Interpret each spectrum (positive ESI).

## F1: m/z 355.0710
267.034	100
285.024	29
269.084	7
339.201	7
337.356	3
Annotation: Reads as siloxane background ion. This scan alone may not settle the call. tR 15.6 min.

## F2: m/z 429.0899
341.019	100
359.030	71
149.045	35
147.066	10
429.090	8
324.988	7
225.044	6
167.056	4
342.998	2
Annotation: Reads as siloxane background ion. tR 15.6 min.

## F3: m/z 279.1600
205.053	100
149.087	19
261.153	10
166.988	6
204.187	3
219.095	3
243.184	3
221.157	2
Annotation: Composition C16H23O4+; not identified further. This scan alone may not settle the call. Much of the strong signal is not assigned to this ion. tR 15.8 min.

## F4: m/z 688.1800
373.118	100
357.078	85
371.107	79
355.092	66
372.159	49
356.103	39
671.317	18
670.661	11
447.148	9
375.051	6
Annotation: Reads as siloxane background ion. This scan alone may not settle the call. tR 16.0 min.

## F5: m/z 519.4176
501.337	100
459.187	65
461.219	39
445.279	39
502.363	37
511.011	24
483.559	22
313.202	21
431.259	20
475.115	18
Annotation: Ion formula probably C31H55N2O4+. This scan alone may not settle the call. tR 16.0 min.

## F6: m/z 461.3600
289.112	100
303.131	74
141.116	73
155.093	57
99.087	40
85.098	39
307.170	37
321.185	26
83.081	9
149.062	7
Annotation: Ion formula probably C29H49O4+. This scan alone may not settle the call. Much of the strong signal is not assigned to this ion. tR 16.1 min.

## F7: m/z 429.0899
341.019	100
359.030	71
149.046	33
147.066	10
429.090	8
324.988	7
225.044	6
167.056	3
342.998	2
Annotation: Reads as siloxane background ion. tR 16.2 min.

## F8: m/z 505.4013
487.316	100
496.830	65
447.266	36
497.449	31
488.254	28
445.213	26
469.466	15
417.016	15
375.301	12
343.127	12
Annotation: Ion formula probably C30H53N2O4+. This scan alone may not settle the call. Much of the strong signal is not assigned to this ion. tR 16.2 min.

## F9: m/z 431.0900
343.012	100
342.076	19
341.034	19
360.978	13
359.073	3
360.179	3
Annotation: Reads as inorganic or metal-containing ion. This scan alone may not settle the call. tR 16.2 min.

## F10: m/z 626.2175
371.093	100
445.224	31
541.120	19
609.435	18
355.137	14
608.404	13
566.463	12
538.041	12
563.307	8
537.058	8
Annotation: Reads as siloxane background ion. This scan alone may not settle the call. tR 16.2 min.

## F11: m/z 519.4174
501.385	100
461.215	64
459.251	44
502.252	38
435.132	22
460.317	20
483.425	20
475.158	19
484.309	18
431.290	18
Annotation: Ion formula probably C31H55N2O4+. This scan alone may not settle the call. tR 16.4 min.

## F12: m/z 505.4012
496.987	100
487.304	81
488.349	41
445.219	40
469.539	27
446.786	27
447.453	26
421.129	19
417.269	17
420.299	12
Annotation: Ion formula probably C30H53N2O4+. This scan alone may not settle the call. tR 16.6 min.

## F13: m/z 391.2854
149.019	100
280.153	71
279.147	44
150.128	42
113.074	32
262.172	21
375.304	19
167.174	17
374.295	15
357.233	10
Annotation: Ion formula probably C24H39O4+. Much of the strong signal is not assigned to this ion. tR 16.8 min.

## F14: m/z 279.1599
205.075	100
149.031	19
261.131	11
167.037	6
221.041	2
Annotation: Composition C16H23O4+; not identified further. This scan alone may not settle the call. Much of the strong signal is not assigned to this ion. tR 16.9 min.

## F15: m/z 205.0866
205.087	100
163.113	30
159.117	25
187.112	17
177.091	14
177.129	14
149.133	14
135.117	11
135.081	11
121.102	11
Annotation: Ion formula probably C12H13O3+. This scan alone may not settle the call. tR 16.9 min.

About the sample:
Acquired on: LTQ Velos ETD
Run type: blank
Method: LC-MS/MS lipidomics, positive mode
Project: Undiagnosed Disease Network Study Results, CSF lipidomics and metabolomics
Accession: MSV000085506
